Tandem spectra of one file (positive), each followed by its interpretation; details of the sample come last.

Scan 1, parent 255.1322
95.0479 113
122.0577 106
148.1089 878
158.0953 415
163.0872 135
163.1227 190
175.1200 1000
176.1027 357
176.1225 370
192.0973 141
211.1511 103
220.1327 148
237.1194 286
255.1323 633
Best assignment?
Tentatively pyrraline, NC(CCCCn1c(C=O)ccc1CO)C(=O)O (C12H18N2O4, [M+H]+). (p = 0.60). RT 2.1 min.
Structure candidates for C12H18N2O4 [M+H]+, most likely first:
- pyrraline, NC(CCCCn1c(C=O)ccc1CO)C(=O)O: 0.60
- none of these: 0.40
Fragment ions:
- 255.1323 C12H19N2O4+ precursor
- 237.1194 C12H17N2O3+ (loss of H2O)
- 175.1200 C11H15N2+ (loss of CH4O4)
- 163.1227 C10H15N2+ (loss of C2H4O4)
- 158.0953 C11H12N+ (loss of CH7NO4)
- 122.0577 C7H8NO+
- 95.0479 C6H7O+

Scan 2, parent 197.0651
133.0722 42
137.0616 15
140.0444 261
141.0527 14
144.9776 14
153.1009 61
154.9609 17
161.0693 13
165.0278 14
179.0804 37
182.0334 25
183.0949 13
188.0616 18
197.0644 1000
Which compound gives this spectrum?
Tentative composition C7H9N4O3+. (p = 0.72). RT 2.1 min.
Structure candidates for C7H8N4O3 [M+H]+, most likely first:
- 1,7-dimethyluric acid, Cn1c(=O)[nH]c2[nH]c(=O)n(C)c2c1=O: 0.36
- none of these: 0.64
Fragment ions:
- 197.0644 C7H9N4O3+ precursor
- 140.0444 C5H6N3O2+ (loss of C2H3NO)

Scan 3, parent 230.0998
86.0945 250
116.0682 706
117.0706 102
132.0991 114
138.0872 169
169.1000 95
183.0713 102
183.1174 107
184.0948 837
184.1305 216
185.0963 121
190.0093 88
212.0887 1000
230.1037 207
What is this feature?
Ion C10H16NO5+, likely [M+H]+ of C10H15NO5; structure open. Likely class: Carboxylic acids and derivatives. This scan alone may not settle the call. (p = 0.75). RT 2.1 min.
Structure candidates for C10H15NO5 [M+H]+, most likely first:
- 2-(2-oxopiperidin-1-yl)pentanedioic acid, O=C(O)CCC(C(=O)O)N1CCCCC1=O: 0.36
- CC(C)C(C(=O)O)N1C(=O)CCC1C(=O)O (in silico): 0.07
- none of these: 0.57
Fragment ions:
- 212.0887 C10H14NO4+ (loss of H2O)
- 184.0948 C9H14NO3+ (loss of CH2O2)
- 132.0991 C6H14NO2+ (loss of C4H2O3)
- 116.0682 C5H10NO2+
- 86.0945 C5H12N+

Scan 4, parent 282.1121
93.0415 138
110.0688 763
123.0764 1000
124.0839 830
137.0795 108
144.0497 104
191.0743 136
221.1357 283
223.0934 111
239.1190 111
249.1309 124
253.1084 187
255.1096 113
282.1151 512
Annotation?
Candidate ion formulas, none certain: C12H21NNaO3S+ 0.11. RT 2.1 min.

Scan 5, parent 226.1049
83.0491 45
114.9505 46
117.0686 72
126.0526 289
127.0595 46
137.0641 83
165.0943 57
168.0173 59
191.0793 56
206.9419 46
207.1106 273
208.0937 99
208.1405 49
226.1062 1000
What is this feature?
Tentative composition C11H16NO4+. This scan alone may not settle the call. RT 2.1 min.

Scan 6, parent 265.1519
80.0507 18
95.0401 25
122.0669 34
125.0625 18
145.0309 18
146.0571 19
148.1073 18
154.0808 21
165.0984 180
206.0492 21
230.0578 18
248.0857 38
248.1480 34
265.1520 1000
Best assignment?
Tentative composition C14H21N2O3+. This scan alone may not settle the call. RT 2.2 min.

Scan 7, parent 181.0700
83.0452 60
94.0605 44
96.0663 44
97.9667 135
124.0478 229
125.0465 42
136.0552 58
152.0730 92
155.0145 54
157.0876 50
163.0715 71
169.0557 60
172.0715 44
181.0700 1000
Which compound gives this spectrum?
Composition C7H9N4O2+; not identified further. This scan alone may not settle the call. RT 2.2 min.

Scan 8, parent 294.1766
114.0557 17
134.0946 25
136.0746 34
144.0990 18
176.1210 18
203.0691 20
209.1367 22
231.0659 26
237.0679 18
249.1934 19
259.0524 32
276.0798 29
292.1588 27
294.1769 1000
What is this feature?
Composition C13H25N3NaO3+; not identified further. Another ion of the same compound would help confirm this. RT 2.2 min.

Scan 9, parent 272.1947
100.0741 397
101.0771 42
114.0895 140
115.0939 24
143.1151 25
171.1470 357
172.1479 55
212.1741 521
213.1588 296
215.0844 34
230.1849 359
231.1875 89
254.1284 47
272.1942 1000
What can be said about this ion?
Tentatively N-[4-[3-acetamidopropyl(acetyl)amino]butyl]acetamide, CC(=O)NCCCCN(CCCNC(C)=O)C(C)=O (C13H25N3O3, [M+H]+). (p = 0.52). RT 2.3 min.
Structure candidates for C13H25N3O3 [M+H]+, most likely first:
- N-[4-[3-acetamidopropyl(acetyl)amino]butyl]acetamide, CC(=O)NCCCCN(CCCNC(C)=O)C(C)=O: 0.52
- none of these: 0.48
Fragment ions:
- 272.1942 C13H26N3O3+ precursor
- 230.1849 C11H24N3O2+ (loss of C2H2O)
- 213.1588 C11H21N2O2+ (loss of C2H5NO)
- 212.1741 C11H22N3O+ (loss of C2H4O2)
- 171.1470 C9H19N2O+
- 143.1151 C7H15N2O+
- 114.0895 C6H12NO+
- 100.0741 C5H10NO+

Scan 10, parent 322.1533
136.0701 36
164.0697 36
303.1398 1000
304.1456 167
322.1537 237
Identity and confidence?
Tentative composition C19H20N3O2+. This scan alone may not settle the call. RT 2.3 min.

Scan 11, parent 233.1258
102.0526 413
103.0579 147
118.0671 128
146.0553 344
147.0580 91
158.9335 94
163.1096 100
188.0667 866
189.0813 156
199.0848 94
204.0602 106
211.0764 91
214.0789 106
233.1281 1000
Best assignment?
Composition C13H17N2O2+; not identified further. This scan alone may not settle the call. RT 2.3 min.

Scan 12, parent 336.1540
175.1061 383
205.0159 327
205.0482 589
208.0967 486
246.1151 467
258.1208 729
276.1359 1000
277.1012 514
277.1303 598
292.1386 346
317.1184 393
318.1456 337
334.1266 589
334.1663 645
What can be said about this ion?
Tentative composition C16H22N3O5+. This scan alone may not settle the call. RT 2.3 min.

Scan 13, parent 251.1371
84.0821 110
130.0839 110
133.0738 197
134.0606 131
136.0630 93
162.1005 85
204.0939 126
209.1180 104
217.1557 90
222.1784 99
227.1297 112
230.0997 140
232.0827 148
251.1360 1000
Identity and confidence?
Tentative composition C13H19N2O3+. This scan alone may not settle the call. RT 2.3 min.

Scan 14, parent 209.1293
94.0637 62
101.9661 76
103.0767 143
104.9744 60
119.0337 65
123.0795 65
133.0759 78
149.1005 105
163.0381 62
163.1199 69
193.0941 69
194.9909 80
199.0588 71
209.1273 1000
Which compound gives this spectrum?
No annotation. RT 2.3 min.

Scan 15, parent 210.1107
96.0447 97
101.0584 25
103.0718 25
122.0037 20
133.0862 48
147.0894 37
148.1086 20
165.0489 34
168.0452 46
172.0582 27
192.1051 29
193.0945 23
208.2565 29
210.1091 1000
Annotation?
Tentative composition C11H16NO3+. This scan alone may not settle the call. RT 2.3 min.

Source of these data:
Species: Homo sapiens
MS platform: maXis impact HD
Preparation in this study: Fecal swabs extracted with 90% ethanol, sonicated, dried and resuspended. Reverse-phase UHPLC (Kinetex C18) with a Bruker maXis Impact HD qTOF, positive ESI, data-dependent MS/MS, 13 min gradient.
Extract: 90% ethanol-water
Method: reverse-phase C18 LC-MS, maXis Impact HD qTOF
Material: stool (fecal swab)
Title: American Gut Phase 1 - Metabolomics
